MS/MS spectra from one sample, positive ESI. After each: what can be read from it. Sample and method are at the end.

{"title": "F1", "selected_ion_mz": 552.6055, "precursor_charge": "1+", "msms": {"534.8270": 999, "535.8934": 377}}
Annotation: Ion formula probably C37H78NO+. A better scan would help confirm this. Eluted at 78.3 min.

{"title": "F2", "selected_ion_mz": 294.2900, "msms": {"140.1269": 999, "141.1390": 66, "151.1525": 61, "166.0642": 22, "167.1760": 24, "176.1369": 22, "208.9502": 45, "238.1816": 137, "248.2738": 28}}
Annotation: The ion is C18H36N3+. A better scan would help confirm this. Some main peaks are unassigned, so the spectrum may be mixed. Eluted at 78.2 min.

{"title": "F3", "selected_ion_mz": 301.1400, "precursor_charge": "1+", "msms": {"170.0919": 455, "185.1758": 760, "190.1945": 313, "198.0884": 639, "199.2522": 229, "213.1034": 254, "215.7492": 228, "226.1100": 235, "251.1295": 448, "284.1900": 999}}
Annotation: Losses from the precursor: C2H5NO2 to 226.1100. Eluted at 78.3 min.

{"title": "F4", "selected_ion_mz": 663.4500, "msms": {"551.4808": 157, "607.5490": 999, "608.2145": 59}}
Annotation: The ion is C42H64O4P+. A better scan would help confirm this. Some main peaks are unassigned, so the spectrum may be mixed. Eluted at 78.3 min.

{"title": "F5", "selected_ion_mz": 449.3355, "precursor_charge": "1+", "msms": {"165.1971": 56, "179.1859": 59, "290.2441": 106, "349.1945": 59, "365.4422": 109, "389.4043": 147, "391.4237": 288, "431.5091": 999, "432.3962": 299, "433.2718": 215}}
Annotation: Ion formula probably C26H45N2O4+. A better scan would help confirm this. Some main peaks are unassigned, so the spectrum may be mixed. Eluted at 78.1 min.

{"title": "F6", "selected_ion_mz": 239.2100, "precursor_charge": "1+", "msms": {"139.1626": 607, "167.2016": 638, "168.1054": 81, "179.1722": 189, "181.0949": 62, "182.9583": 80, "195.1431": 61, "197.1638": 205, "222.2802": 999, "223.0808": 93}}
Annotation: The ion is C14H27N2O+. A better scan would help confirm this. Some main peaks are unassigned, so the spectrum may be mixed. Eluted at 78.1 min.

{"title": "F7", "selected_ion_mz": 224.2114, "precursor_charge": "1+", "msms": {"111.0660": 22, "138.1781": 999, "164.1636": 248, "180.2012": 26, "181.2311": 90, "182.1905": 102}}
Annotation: The ion is C13H26N3+. A better scan would help confirm this. Some main peaks are unassigned, so the spectrum may be mixed. Eluted at 78.3 min.

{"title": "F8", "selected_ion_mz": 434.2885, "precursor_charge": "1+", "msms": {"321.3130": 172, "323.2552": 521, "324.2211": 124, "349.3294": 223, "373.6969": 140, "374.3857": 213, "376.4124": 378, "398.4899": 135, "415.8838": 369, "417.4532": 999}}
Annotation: Ion formula probably C25H40NO5+. Some main peaks are unassigned, so the spectrum may be mixed. Eluted at 78.1 min.

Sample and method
Species: Homo sapiens
Acquired on: LTQ Orbitrap Velos
Preparation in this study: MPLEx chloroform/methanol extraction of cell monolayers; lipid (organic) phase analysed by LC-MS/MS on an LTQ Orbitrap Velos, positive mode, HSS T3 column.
Study design: Lipidomics of primary human airway epithelial cells infected with icMERS-CoV or mock-infected, sampled over a 0-48 h time course. The study asks how the host lipid profile changes during coronavirus infection.
Sample metadata: material: primary human airway epithelial cells; treatment: icMERS-CoV infection; method: lipidomics LC-MS/MS positive mode, HSS T3 column, LTQ Orbitrap Velos; time: 24 h
Data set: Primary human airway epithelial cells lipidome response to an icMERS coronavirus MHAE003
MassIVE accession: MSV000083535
